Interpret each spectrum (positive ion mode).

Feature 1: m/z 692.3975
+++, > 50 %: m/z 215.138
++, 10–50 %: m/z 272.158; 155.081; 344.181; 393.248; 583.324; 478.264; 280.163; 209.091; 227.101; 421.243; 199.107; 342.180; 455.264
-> No formula scored well. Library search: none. It comes off at 329 s.

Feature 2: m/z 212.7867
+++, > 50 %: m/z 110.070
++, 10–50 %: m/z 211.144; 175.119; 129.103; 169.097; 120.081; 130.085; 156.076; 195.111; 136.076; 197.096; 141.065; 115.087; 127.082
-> No formula scored well. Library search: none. It comes off at 96 s.

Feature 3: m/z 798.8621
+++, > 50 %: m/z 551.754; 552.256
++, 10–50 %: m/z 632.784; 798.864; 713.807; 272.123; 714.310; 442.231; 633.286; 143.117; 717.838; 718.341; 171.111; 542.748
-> No formula scored well. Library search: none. It comes off at 217 s.

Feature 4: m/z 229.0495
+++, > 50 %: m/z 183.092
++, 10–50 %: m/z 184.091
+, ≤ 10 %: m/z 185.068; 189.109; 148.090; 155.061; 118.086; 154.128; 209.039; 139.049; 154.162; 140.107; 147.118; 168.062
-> No formula scored well. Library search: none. It comes off at 503 s.

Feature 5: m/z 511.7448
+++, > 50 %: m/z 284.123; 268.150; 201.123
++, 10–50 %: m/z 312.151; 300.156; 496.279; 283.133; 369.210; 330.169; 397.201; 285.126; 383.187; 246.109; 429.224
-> No formula scored well. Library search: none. It comes off at 424 s.

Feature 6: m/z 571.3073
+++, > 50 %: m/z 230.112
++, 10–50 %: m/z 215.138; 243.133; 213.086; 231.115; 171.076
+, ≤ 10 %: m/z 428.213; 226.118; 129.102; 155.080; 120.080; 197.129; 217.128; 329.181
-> Tentative composition C25H43N6O9+. It comes off at 235 s.
Peaks: 428.213 C18H30N5O7+; 230.112 C9H16N3O4+; 226.118 C10H16N3O3+; 217.128 C8H17N4O3+; 215.138 C10H19N2O3+; 197.129 C10H17N2O2+; 171.076 C7H11N2O3+; 155.080 C7H11N2O2+; 129.102 C6H13N2O+; 120.080 C8H10N+
Possible structures for C25H42N6O9 [M+H]+ (probability): 29% CCC(C)C(NC(=O)C(N)CCC(=O)O)C(=O)NC(C(=O)N1CCCC1C(=O)NC(CC(N)=O)C(=O)O)C(C)C; 71% other

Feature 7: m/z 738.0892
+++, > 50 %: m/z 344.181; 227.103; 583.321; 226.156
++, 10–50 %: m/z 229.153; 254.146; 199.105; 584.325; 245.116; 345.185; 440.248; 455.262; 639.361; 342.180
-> No formula scored well. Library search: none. It comes off at 368 s.

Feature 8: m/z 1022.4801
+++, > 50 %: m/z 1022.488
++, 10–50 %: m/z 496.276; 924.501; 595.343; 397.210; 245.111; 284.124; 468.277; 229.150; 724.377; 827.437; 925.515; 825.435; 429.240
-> Losses from the precursor: H3PO4 to 924.501. No formula scored well. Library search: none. It comes off at 417 s.

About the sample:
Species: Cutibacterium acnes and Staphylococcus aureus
Instrument: maXis
Study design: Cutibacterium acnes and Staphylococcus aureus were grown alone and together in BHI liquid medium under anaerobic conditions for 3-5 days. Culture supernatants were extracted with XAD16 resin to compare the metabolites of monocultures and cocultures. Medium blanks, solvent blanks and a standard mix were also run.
Material: culture supernatant XAD16 extract
Method: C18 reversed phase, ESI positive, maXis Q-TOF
Strain: KPA171202 and JE2
Medium: BHI liquid medium
Treatment: coculture
Setting: anaerobic culture
Title: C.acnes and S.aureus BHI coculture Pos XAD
